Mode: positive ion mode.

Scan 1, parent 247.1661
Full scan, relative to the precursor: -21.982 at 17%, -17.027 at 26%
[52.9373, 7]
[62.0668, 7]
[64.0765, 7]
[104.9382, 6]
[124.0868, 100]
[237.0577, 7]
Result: The ion at 124.0868 would be the monomer if this is a proton-bound dimer. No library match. Ranked ion formulas (unconfirmed): C12H19N6+, score 0.13. By mass alone: 124.0868 C6H10N3+. Retention time: 4.6 min. CE 30.

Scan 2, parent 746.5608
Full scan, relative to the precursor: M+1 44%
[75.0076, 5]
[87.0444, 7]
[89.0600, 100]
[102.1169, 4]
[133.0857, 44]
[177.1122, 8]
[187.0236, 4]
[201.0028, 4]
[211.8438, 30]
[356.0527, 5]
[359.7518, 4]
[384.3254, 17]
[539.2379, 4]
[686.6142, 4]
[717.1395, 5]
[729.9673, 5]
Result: [M+NH4]+ of C37H76O13; a weak lead is CCCCCCCCCCCCCOCCOCCOCCOCCOCCOCCOCCOCCOCCOCCOCCOCCO or something close to it. Class: Organooxygen compounds. Estimated probability 0.51. Retention time: 4.6 min. CE 30.
Fragment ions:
384.3254 C26H42NO+
187.0236 C7H7O6+
177.1122 C8H17O4+
133.0857 C6H13O3+
89.0600 C4H9O2+
87.0444 C4H7O2+
75.0076 C2H3O3+
Possible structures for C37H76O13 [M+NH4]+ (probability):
CCCCCCCCCCCCCOCCOCCOCCOCCOCCOCCOCCOCCOCCOCCOCCOCCO: 0.39
CC(C)CCCCCCCCCCOCCOCCOCCOCCOCCOCCOCCOCCOCCOCCOCCOCCO: 0.04
something else: 0.57

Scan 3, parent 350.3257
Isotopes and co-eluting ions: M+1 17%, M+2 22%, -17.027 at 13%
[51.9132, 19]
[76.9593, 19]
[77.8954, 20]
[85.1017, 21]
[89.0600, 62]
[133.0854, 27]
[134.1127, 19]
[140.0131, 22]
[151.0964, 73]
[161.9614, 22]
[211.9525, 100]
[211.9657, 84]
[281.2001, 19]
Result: Ion formula probably C19H44NO4+. Much of the strong signal is not assigned to this ion. Retention time: 4.6 min. CE 30.

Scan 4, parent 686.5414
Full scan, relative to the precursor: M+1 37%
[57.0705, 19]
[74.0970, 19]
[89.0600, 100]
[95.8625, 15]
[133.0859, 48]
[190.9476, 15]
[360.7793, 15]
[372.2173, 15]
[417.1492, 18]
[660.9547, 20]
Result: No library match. No formula scored well. By mass alone: 133.0859 C6H13O3+, 89.0600 C4H9O2+, 74.0970 C4H12N+. Often a marker: 133.0859 (polyethylene glycol unit), 89.0600 (polyethylene glycol unit); isomers are possible. Retention time: 4.6 min. CE 30.

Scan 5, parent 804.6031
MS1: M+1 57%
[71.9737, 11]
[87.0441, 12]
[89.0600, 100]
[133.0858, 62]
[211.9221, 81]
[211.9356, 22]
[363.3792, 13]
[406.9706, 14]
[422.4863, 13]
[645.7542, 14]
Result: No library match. No formula scored well. By mass alone: 133.0858 C6H13O3+, 89.0600 C4H9O2+, 87.0441 C4H7O2+. Often a marker: 133.0858 (polyethylene glycol unit), 89.0600 (polyethylene glycol unit); isomers are possible. Retention time: 4.2 min. CE 30.

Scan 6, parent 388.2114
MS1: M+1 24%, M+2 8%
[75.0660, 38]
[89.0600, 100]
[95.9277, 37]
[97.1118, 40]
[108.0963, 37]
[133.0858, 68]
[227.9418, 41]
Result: Ion formula probably C22H30NO5+. Retention time: 4.6 min. CE 30.

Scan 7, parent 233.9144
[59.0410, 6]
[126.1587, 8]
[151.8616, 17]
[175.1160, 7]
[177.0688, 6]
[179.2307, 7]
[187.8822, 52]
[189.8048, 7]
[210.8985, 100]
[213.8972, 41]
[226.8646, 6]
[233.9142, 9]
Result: Likely inorganic or metal-containing ion. Estimated probability 0.80. Retention time: 4.6 min. CE 30.

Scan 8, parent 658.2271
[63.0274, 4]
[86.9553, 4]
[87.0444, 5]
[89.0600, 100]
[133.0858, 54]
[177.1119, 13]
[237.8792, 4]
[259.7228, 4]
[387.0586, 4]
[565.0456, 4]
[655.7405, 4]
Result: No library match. Ranked ion formulas (unconfirmed): C36H36NO11+, score 0.72. If right, neutral C36H35NO11, [M+H]+. Under C36H36NO11+: assigned ions: 177.1119 C8H17O4+, 133.0858 C6H13O3+, 89.0600 C4H9O2+, 87.0444 C4H7O2+. The spectrum may be mixed. Retention time: 4.3 min. CE 30.

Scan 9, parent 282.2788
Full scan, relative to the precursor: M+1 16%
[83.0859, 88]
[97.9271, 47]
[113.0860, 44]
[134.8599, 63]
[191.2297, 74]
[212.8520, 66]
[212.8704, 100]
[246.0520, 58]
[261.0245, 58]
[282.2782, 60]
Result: Ion formula probably C18H36NO+. Much of the strong signal is not assigned to this ion. Retention time: 4.4 min. CE 30.

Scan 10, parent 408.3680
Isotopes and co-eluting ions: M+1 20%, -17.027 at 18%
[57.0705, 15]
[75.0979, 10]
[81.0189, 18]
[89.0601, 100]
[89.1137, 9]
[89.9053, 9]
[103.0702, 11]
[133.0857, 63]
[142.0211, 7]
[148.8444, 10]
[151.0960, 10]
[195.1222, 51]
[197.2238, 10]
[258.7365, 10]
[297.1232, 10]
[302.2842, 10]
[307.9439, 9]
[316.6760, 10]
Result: [M+NH4]+ of C22H46O5; a weak lead is 2-[2-[2-(2-tetradecoxyethoxy)ethoxy]ethoxy]ethanol, CCCCCCCCCCCCCCOCCOCCOCCOCCO or something close to it. This scan alone may not settle the call. Estimated probability 0.59. Retention time: 4.2 min. CE 30.
Fragment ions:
195.1222 C8H19O5+
151.0960 C6H15O4+
81.0189 CH5O4+
57.0705 C4H9+
Possible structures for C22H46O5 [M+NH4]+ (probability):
2-[2-[2-(2-tetradecoxyethoxy)ethoxy]ethoxy]ethanol, CCCCCCCCCCCCCCOCCOCCOCCOCCO: 0.59
something else: 0.41

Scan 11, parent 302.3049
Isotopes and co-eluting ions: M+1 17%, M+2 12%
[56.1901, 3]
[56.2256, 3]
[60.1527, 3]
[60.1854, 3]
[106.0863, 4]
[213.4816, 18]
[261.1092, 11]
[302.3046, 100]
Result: Ion formula probably C18H40NO2+. This scan alone may not settle the call. Retention time: 4.5 min. CE 30.

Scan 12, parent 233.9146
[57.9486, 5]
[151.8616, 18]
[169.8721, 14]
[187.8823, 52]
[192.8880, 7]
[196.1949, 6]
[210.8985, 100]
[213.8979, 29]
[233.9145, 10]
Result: Likely inorganic or metal-containing ion. Estimated probability 0.80. Retention time: 4.2 min. CE 30.

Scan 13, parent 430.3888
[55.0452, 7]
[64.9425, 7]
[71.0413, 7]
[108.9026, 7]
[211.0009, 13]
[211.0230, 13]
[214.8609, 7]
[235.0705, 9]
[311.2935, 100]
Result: Ion formula probably C25H52NO4+. Retention time: 4.3 min. CE 30.

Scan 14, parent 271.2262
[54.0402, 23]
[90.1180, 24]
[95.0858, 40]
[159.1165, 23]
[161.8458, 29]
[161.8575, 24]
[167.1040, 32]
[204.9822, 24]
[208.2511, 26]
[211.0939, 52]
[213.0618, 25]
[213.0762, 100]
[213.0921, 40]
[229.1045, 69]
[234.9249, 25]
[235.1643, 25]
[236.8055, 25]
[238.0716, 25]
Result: Ion formula probably C16H31O3+. Another ion of the same compound would help confirm this. The spectrum may be mixed. Retention time: 4.6 min. CE 30.

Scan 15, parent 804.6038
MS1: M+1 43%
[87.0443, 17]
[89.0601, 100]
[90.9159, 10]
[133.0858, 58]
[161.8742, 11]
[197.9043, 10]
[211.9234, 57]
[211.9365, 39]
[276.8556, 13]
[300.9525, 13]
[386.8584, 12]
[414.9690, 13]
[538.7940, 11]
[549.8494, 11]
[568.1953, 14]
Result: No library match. No formula scored well. By mass alone: 133.0858 C6H13O3+, 89.0601 C4H9O2+, 87.0443 C4H7O2+. Often a marker: 133.0858 (polyethylene glycol unit), 89.0601 (polyethylene glycol unit); isomers are possible. Retention time: 4.5 min. CE 30.

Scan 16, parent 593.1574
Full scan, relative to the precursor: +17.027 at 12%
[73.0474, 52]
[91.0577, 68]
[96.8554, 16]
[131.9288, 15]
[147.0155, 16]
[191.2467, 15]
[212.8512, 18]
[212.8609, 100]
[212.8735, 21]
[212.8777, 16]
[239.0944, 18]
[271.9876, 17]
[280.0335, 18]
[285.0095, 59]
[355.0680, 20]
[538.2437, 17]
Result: Likely siloxane background ion. This scan alone may not settle the call. Estimated probability 0.93. Retention time: 4.6 min. CE 30.

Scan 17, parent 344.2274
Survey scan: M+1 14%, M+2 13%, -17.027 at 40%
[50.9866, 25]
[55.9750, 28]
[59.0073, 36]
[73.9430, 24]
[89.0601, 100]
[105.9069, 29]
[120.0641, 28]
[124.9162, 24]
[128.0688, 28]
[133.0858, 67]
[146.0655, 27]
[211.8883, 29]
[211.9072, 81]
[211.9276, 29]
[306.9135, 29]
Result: [M+NH4]+ of C14H30O8, probably heptaethylene glycol, OCCOCCOCCOCCOCCOCCOCCO. Much of the strong signal is not assigned to this ion. Retention time: 4.2 min. CE 30.

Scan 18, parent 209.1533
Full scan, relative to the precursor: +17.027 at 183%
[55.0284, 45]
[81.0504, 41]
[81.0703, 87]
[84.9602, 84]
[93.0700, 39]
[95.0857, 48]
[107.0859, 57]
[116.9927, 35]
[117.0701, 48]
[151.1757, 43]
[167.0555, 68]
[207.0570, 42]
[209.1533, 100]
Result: Ion formula probably C13H21O2+. May be an in-source fragment. Much of the strong signal is not assigned to this ion. Retention time: 4.6 min. CE 30.

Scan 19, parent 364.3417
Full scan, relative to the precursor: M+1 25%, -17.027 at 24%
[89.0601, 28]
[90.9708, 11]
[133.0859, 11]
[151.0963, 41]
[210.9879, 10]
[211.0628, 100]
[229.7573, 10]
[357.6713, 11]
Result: Ion formula probably C20H46NO4+. Much of the strong signal is not assigned to this ion. Retention time: 4.3 min. CE 30.

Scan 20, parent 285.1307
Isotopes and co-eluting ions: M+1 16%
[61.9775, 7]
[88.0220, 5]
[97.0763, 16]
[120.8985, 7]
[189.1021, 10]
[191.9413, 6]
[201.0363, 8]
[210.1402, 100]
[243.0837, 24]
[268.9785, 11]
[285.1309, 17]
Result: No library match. Ranked ion formulas (unconfirmed): C18H21OS+, score 0.27. Neutral losses: C3H6 to 243.0837. By mass alone: 97.0763 C5H9N2+. Retention time: 4.5 min. CE 30.

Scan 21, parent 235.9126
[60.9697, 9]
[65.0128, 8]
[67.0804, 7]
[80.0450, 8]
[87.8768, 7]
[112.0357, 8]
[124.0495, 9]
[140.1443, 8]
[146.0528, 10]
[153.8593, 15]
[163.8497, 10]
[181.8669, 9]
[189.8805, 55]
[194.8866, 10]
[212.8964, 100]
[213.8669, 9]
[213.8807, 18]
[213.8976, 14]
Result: Likely inorganic or metal-containing ion. Estimated probability 0.80. Retention time: 4.6 min. CE 30.

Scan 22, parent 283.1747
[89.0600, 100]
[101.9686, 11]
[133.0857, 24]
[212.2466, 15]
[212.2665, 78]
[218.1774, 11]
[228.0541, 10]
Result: Composition C12H27O7+; not identified further. May be an in-source fragment. The spectrum may be mixed. Retention time: 4.6 min. CE 30.

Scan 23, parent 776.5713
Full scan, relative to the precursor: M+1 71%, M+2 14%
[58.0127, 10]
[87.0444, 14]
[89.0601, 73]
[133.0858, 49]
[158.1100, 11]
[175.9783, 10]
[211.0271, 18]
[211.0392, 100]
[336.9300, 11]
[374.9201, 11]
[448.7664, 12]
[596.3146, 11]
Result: Ion formula probably C38H82NO14+. The call may need more than this one scan. Estimated probability 0.73. Retention time: 4.5 min. CE 30.
Fragment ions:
211.0392 C13H7O3+
158.1100 C12H14+•
133.0858 C6H13O3+
89.0601 C4H9O2+
87.0444 C4H7O2+
Possible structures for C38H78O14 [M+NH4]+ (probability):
CCCCCCCCCCCCOCCOCCOCCOCCOCCOCCOCCOCCOCCOCCOCCOCCOCCO: 0.23
something else: 0.77

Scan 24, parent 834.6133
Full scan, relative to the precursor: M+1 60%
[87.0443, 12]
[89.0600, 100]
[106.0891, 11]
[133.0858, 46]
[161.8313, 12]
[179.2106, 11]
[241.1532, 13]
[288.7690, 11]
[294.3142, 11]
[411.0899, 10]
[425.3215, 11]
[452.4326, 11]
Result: C41H88NO15+; most likely C41H84O15 as [M+NH4]+. No structure assigned. Estimated probability 0.76. Retention time: 4.7 min. CE 30.
Fragment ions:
425.3215 C32H41+
133.0858 C6H13O3+
89.0600 C4H9O2+
87.0443 C4H7O2+
Possible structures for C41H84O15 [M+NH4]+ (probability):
CCCCCCCCCCCCCOCCOCCOCCOCCOCCOCCOCCOCCOCCOCCOCCOCCOCCOCCO: 0.37
something else: 0.63

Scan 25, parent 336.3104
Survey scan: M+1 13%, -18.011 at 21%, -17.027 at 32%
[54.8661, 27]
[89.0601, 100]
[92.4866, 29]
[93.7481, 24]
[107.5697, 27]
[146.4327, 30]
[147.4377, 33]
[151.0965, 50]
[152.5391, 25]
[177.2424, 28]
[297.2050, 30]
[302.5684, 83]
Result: Ion formula probably C18H42NO4+. Much of the strong signal is not assigned to this ion. Retention time: 4.4 min. CE 30.

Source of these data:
MS platform: Thermo Q Exactive HF-X Orbitrap
Preparation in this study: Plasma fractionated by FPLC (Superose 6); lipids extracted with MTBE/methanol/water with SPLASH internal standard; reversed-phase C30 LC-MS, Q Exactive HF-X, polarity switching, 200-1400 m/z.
Run type: pooled QC
Method: reversed phase C30, polarity switching
Sample: material: Blood (plasma); sec fraction: QC Pool; chromatography: Reversed phase; Thermo Accucore C30 (150 x 2.1 mm, 2.6 µm)
Dataset: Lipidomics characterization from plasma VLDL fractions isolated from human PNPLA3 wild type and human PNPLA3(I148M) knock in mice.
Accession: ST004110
